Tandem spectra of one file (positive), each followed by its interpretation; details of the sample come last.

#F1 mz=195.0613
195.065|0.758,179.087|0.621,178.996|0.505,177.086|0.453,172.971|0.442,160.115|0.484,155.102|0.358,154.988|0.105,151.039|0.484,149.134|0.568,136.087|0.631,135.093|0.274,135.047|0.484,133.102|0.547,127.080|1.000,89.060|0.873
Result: Low-mass fragments fit 89.060 C4H9O2+. Formula: undetermined. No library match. Retention time: 1.7 min.

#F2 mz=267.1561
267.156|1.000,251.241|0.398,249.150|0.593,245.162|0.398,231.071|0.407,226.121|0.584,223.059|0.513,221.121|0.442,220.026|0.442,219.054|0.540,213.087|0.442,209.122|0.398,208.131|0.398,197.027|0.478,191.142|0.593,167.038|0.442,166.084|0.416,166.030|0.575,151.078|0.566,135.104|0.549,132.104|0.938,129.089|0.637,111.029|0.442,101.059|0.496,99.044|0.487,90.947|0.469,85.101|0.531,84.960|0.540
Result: Low-mass fragments fit 85.101 C6H13+. Formula: undetermined. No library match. Retention time: 1.1 min.

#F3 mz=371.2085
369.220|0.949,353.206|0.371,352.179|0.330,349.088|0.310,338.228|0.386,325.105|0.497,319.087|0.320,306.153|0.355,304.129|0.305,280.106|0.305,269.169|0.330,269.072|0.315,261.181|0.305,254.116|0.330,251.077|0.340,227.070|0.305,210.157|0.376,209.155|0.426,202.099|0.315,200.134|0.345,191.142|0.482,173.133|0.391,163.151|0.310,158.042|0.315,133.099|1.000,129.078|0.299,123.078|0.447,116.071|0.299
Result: Ion formula probably C19H31O7+. This scan alone may not settle the call. Some main peaks are unassigned, so the spectrum may be mixed. Retention time: 3.0 min.

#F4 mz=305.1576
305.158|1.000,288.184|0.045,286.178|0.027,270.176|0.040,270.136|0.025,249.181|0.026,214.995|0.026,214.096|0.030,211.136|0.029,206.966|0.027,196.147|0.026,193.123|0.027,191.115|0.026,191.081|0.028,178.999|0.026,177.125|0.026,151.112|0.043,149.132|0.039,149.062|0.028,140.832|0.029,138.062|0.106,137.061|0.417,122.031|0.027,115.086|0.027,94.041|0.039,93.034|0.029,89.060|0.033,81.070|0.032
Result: Low-mass fragments fit 89.060 C4H9O2+. Formula: undetermined. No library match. Retention time: 2.2 min.

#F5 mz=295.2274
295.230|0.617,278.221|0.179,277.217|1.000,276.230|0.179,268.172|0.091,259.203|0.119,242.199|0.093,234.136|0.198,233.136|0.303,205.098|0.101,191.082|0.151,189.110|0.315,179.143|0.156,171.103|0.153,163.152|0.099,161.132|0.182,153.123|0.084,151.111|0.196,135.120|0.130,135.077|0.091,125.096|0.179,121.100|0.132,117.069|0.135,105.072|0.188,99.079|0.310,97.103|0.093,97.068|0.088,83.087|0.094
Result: Ion formula probably C18H31O3+. Retention time: 4.2 min.

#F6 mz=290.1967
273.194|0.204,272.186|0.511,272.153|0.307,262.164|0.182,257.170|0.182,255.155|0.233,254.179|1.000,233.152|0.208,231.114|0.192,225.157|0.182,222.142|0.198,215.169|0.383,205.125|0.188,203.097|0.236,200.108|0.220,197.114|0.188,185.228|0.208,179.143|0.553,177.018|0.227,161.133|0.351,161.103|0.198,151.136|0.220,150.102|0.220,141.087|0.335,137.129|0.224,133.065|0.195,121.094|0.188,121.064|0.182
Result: Ion formula probably C14H28NO5+. This scan alone may not settle the call. Some main peaks are unassigned, so the spectrum may be mixed. Retention time: 3.0 min.

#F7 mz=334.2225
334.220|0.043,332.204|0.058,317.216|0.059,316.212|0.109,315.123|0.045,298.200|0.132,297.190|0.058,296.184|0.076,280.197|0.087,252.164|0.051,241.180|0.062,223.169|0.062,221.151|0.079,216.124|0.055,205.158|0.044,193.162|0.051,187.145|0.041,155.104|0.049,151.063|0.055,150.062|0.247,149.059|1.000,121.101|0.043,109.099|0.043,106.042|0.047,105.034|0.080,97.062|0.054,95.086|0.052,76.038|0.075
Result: Ion formula probably C16H32NO6+. The call may need more than this one scan. Retention time: 2.9 min.

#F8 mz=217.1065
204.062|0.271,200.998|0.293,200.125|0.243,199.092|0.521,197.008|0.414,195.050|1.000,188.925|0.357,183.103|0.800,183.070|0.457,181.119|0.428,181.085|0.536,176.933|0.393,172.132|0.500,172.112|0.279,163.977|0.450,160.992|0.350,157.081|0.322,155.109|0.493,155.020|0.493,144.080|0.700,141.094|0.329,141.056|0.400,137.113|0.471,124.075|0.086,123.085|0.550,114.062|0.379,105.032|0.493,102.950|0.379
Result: Mass differences fit 2 H2O to 181.085. Formula: undetermined. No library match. Retention time: 1.6 min.

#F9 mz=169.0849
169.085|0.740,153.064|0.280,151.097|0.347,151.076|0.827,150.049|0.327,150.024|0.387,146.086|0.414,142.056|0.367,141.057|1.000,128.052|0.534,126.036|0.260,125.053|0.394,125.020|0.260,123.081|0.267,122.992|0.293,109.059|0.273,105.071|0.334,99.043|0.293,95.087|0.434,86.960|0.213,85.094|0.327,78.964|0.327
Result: Mass differences fit H2O to 151.076, CH2O2 to 123.081. Formula: undetermined. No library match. Retention time: 1.7 min.

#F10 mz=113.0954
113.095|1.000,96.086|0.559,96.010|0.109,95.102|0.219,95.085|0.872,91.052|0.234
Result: Mass differences fit H2O to 95.085. Formula: undetermined. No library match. Retention time: 2.7 min.

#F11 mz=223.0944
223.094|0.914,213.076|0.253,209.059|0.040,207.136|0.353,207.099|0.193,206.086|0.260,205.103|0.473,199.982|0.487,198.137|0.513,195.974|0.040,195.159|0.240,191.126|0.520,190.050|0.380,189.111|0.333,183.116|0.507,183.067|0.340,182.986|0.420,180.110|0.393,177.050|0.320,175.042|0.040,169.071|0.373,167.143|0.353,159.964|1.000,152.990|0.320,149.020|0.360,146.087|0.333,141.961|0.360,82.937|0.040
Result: Composition C10H16NaO4+; not identified further. Another ion of the same compound would help confirm this. Some main peaks are unassigned, so the spectrum may be mixed. Retention time: 1.3 min.

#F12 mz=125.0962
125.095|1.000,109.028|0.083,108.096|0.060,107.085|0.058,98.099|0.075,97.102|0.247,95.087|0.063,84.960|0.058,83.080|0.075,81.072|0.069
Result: Mass differences fit H2O to 107.085, CO to 97.102, CH2O to 95.087. Low-mass fragments fit 97.102 C7H13+, 95.087 C7H11+, 81.072 C6H9+. Formula: undetermined. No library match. Retention time: 3.2 min.

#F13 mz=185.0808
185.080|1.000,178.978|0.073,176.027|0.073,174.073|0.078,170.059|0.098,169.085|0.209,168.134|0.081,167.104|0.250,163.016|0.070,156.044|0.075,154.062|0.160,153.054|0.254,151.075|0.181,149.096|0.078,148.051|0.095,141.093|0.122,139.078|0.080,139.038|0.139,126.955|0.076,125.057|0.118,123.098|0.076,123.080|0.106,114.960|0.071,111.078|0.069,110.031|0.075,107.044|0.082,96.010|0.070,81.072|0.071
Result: Mass differences fit CH4O to 153.054, C2H6O to 139.038. Low-mass fragments fit 81.072 C6H9+. Formula: undetermined. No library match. Retention time: 2.2 min.

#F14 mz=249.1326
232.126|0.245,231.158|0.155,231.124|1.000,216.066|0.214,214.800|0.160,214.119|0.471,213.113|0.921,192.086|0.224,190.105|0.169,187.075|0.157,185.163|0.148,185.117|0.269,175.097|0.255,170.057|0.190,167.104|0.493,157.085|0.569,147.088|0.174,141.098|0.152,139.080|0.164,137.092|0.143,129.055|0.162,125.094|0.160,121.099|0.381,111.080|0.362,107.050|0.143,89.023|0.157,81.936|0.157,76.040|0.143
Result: Ion formula probably C11H21O6+. This scan alone may not settle the call. Retention time: 2.7 min.

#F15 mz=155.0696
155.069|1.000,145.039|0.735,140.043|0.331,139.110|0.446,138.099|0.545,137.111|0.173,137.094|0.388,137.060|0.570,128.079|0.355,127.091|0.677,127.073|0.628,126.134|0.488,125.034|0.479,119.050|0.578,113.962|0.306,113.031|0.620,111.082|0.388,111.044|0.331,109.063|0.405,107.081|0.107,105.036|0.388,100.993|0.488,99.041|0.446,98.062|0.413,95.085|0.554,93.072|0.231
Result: Mass differences fit 2 H2O to 119.050, CH2O2 to 109.063. Formula: undetermined. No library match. Retention time: 1.9 min.

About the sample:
Organism or sample type: Homo sapiens
MS platform: maXis
Preparation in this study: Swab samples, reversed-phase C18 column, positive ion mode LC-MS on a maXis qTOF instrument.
Material: swab, ear
Method: C18 column, positive mode, maXis
Study: Surferbiome Morocco
Keywords: surferbiome, americangut
Repository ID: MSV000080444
